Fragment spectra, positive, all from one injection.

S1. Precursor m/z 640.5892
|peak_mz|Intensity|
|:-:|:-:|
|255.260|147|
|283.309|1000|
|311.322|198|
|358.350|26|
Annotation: Composition C39H78NO5+; not identified further. A better scan would help confirm this. Much of the strong signal is not assigned to this ion. It comes off at 21.9 min.

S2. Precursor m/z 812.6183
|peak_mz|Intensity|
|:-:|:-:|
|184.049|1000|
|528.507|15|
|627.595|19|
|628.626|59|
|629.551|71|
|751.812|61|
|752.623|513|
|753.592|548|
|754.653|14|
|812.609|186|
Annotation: Ion formula probably C46H87NO8P+. It comes off at 21.7 min.

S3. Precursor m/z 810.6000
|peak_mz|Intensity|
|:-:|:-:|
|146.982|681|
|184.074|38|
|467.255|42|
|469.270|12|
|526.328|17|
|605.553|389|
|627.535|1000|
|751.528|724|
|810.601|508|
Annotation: Composition C44H86NNaO8P+; not identified further. A better scan would help confirm this. (p = 0.92). It comes off at 21.9 min.
Assigned peaks: 810.601: C44H86NNaO8P+ precursor; 751.528: C41H77NaO8P+ (loss of C3H9N); 467.255: C23H41NaO6P+; 146.982: C2H5NaO4P+

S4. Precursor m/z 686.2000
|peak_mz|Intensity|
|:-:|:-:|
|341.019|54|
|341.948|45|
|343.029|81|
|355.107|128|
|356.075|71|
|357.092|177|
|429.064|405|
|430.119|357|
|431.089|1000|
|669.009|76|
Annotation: Likely siloxane background ion. A better scan would help confirm this. (p = 0.93). It comes off at 21.7 min.

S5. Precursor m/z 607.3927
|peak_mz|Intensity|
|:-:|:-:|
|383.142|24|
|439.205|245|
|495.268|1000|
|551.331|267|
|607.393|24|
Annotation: Ion C38H56O4P+, likely [M+H]+ of C38H55O4P; structure open. Class: Organic phosphoric acids and derivatives. (p = 0.88). It comes off at 20.9 min.
Candidates for C38H55O4P [M+H]+, with the chance of each: CC(C)(C)c1ccc(OP(=O)(Oc2ccc(C(C)(C)C)cc2C(C)(C)C)Oc2ccc(C(C)(C)C)cc2C(C)(C)C)cc1 (in silico) (0.16); (2-tert-butylphenyl) bis(2,4-ditert-butylphenyl) phosphate, CC(C)(C)c1ccc(OP(=O)(Oc2ccccc2C(C)(C)C)Oc2ccc(C(C)(C)C)cc2C(C)(C)C)c(C(C)(C)C)c1 (0.04); not listed (0.80)
Assigned peaks: 607.393: C38H56O4P+ precursor; 551.331: C34H48O4P+ (loss of C4H8); 495.268: C30H40O4P+; 439.205: C26H32O4P+

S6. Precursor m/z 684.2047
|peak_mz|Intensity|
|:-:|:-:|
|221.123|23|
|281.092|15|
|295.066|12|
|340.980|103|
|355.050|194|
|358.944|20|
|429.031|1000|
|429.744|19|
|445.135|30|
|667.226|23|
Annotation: Likely siloxane background ion. A better scan would help confirm this. (p = 0.93). It comes off at 21.7 min.

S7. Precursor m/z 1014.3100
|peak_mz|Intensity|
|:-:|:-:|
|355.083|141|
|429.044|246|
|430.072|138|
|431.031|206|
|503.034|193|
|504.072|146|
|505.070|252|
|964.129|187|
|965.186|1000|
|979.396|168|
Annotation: Likely siloxane background ion. A better scan would help confirm this. (p = 0.93). It comes off at 21.4 min.

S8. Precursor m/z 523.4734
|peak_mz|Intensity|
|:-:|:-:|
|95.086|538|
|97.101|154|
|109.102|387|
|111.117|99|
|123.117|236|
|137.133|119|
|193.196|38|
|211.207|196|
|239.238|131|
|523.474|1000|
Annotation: Ion formula probably C33H63O4+. It comes off at 21.8 min.
Assigned peaks: 523.474: C33H63O4+ precursor; 239.238: C16H31O+; 211.207: C14H27O+; 193.196: C14H25+; 137.133: C10H17+; 123.117: C9H15+; 111.117: C8H15+; 109.102: C8H13+; 97.101: C7H13+; 95.086: C7H11+

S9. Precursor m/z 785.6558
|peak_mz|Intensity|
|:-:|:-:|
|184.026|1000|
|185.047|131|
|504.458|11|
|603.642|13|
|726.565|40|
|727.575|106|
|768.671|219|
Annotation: Ion formula probably C45H90N2O6P+. It comes off at 21.8 min.

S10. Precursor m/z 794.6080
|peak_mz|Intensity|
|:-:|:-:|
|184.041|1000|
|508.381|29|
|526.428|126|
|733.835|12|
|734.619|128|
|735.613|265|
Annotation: Ion formula probably C46H85NO7P+. Much of the strong signal is not assigned to this ion. It comes off at 21.3 min.

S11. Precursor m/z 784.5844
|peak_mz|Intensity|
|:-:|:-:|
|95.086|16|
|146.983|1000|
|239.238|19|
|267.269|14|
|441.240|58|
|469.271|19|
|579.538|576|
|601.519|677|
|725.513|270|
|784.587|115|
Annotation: Ion formula probably C42H84NNaO8P+. Class: Glycerophospholipids. (p = 0.63). It comes off at 21.7 min.
Assigned peaks: 784.587: C42H84NNaO8P+ precursor; 725.513: C39H75NaO8P+ (loss of C3H9N); 441.240: C21H39NaO6P+; 146.983: C2H5NaO4P+

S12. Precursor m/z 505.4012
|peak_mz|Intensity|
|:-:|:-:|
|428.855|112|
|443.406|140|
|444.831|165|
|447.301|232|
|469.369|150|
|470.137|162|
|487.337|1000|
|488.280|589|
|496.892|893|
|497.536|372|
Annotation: Ion formula probably C30H53N2O4+. A better scan would help confirm this. It comes off at 21.3 min.

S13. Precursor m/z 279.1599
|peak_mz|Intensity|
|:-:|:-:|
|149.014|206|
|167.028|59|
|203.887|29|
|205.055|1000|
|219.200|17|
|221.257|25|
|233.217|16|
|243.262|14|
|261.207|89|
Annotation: Composition C16H23O4+; not identified further. A better scan would help confirm this. Much of the strong signal is not assigned to this ion. It comes off at 21.6 min.

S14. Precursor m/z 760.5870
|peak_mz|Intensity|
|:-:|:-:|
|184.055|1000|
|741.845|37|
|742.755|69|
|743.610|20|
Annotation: Composition C42H83NO8P+; not identified further. A better scan would help confirm this. Much of the strong signal is not assigned to this ion. It comes off at 20.9 min.

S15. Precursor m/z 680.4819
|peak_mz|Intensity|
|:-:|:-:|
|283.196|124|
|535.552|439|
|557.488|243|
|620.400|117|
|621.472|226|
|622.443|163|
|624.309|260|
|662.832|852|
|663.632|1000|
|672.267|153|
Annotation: Ion formula probably C42H67NO4P+. Another ion of the same compound would help confirm this. It comes off at 21.0 min.

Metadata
Sample origin: Homo sapiens
Instrument: LTQ Velos ETD
This injection: material: cerebrospinal fluid; clinical group: reference population, no known metabolic disease; method: LC-MS/MS lipidomics, positive mode
Study: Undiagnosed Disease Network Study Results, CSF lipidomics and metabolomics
